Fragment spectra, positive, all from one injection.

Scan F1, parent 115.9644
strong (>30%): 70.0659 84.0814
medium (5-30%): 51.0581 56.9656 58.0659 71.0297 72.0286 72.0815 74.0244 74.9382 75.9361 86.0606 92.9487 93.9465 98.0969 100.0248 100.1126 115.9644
Unknown. Retention time: 0.2 min.

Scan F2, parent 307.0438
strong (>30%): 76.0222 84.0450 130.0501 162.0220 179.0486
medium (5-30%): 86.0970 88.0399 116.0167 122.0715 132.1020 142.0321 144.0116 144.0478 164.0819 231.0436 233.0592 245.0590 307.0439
Small ions: 130.0501 C5H8NO3+, 122.0715 C6H8N3+, 88.0399 C3H6NO2+, 86.0970 C5H12N+, 84.0450 C4H6NO+. Commonly read as 86.0970 (leucine or isoleucine immonium), 84.0450 (glutamate or glutamine fragment), though other structures fit. Retention time: 0.4 min.

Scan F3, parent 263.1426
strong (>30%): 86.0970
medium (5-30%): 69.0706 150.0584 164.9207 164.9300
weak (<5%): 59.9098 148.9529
Tentatively Leu-met, CSCCC(NC(=O)C(N)CC(C)C)C(=O)O or a related isomer (C11H22N2O3S, [M+H]+). Class: Carboxylic acids and derivatives. (p = 0.65). Retention time: 1.1 min.
Assigned peaks: 69.0706: C5H9+; 86.0970: C5H12N+; 150.0584: C5H12NO2S+

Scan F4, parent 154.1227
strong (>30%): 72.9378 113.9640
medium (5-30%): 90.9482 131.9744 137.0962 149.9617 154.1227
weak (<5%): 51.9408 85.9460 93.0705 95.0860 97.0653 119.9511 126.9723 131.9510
The ion is C9H16NO+. A better scan would help confirm this. Some main peaks are unassigned, so the spectrum may be mixed. Retention time: 1.2 min.

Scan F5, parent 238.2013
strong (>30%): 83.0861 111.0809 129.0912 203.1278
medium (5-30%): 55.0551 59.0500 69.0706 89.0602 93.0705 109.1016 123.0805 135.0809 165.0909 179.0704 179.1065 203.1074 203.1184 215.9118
Best ion formula, uncertain: C11H28NO4+. This spectrum alone may not be enough to confirm it. (p = 0.65). Retention time: 2.2 min.
Assigned peaks: 55.0551: C4H7+; 59.0500: C3H7O+; 69.0706: C5H9+; 83.0861: C6H11+; 89.0602: C4H9O2+; 93.0705: C7H9+; 109.1016: C8H13+; 111.0809: C7H11O+; 123.0805: C8H11O+; 129.0912: C7H13O2+

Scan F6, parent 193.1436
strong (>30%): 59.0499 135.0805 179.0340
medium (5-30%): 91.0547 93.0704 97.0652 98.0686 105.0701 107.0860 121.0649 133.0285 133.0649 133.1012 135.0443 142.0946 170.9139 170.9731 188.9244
C9H21O4+; most likely C9H20O4 as [M+H]+. No structure assigned. Some main peaks are unassigned, so the spectrum may be mixed. Retention time: 2.2 min.

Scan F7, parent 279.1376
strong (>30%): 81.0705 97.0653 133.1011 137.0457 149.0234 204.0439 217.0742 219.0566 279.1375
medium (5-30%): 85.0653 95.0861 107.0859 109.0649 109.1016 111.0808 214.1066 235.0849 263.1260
Best ion formula, uncertain: C19H19O2+. This ion alone may not settle the call. Retention time: 2.7 min.

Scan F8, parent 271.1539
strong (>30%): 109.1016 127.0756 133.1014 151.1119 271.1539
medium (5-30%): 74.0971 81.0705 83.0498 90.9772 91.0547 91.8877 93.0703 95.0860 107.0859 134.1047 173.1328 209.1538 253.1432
The ion is C14H23O5+. A better scan would help confirm this. (p = 0.97). Retention time: 3.4 min.
Assigned peaks: 81.0705: C6H9+; 83.0498: C5H7O+; 91.0547: C7H7+; 93.0703: C7H9+; 95.0860: C7H11+; 107.0859: C8H11+; 109.1016: C8H13+; 127.0756: C7H11O2+; 133.1014: C10H13+; 151.1119: C10H15O+; 173.1328: C13H17+ (loss of CH6O5); 209.1538: C13H21O2+ (loss of CH2O3); 253.1432: C14H21O4+ (loss of H2O); 271.1539: precursor

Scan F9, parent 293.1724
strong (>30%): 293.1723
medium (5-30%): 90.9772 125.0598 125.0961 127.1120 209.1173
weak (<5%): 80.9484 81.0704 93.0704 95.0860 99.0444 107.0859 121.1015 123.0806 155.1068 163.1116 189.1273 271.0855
Best ion formula, uncertain: C15H26NaO4+. This spectrum alone may not be enough to confirm it. (p = 0.61). Retention time: 3.6 min.
Assigned peaks: 81.0704: C6H9+; 93.0704: C7H9+; 95.0860: C7H11+; 99.0444: C5H7O2+; 107.0859: C8H11+; 121.1015: C9H13+; 123.0806: C8H11O+; 125.0598: C7H9O2+; 125.0961: C8H13O+; 127.1120: C8H15O+; 155.1068: C9H15O2+; 163.1116: C11H15O+; 189.1273: C13H17O+; 209.1173: C12H17O3+ (loss of C3H9NaO); 293.1723: precursor

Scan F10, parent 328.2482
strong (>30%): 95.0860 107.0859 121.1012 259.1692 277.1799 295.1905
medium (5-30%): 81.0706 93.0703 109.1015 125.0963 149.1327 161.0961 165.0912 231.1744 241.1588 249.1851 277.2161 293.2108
Best ion formula, uncertain: C18H34NO4+. (p = 0.55). Retention time: 4.2 min.
Assigned peaks: 81.0706: C6H9+; 93.0703: C7H9+; 95.0860: C7H11+; 107.0859: C8H11+; 109.1015: C8H13+; 121.1012: C9H13+; 125.0963: C8H13O+; 149.1327: C11H17+; 161.0961: C11H13O+; 165.0912: C10H13O2+; 231.1744: C16H23O+ (loss of C2H11NO3); 249.1851: C16H25O2+ (loss of C2H9NO2); 293.2108: C18H29O3+ (loss of H2O + NH3)

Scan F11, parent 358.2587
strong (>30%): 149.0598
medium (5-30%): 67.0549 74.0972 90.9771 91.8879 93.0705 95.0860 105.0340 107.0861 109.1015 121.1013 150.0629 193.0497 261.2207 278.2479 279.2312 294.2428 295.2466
Best ion formula, uncertain: C19H36NO5+. (p = 0.78). Retention time: 4.2 min.
Assigned peaks: 67.0549: C5H7+; 74.0972: C4H12N+; 93.0705: C7H9+; 95.0860: C7H11+; 105.0340: C7H5O+; 107.0861: C8H11+; 109.1015: C8H13+; 121.1013: C9H13+; 149.0598: C9H9O2+; 278.2479: C18H32NO+ (loss of CH4O4); 294.2428: C18H32NO2+ (loss of CH2O2 + H2O)

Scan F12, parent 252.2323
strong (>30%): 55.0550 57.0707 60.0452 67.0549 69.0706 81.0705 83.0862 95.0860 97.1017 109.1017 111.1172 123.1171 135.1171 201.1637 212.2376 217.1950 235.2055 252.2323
A weak lead: FA 16:2 amide, C16H29NO, [M+H]+. (p = 0.52). Retention time: 4.5 min.
Assigned peaks: 55.0550: C4H7+; 57.0707: C4H9+; 60.0452: C2H6NO+; 67.0549: C5H7+; 69.0706: C5H9+; 81.0705: C6H9+; 83.0862: C6H11+; 95.0860: C7H11+; 97.1017: C7H13+; 109.1017: C8H13+; 111.1172: C8H15+; 123.1171: C9H15+; 135.1171: C10H15+; 217.1950: C16H25+ (loss of H2O + NH3); 235.2055: C16H27O+ (loss of NH3); 252.2323: precursor

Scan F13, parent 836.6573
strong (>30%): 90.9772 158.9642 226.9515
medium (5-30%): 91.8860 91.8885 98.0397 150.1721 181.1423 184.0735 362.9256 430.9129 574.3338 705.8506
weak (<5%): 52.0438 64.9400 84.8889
The ion is C47H91NNaO9+. This ion alone may not settle the call. Some main peaks are unassigned, so the spectrum may be mixed. Retention time: 8.2 min.

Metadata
Organism or sample type: Homo sapiens
Acquired on: Q Exactive
Study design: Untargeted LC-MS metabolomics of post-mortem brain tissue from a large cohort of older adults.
Material: brain tissue
Dataset: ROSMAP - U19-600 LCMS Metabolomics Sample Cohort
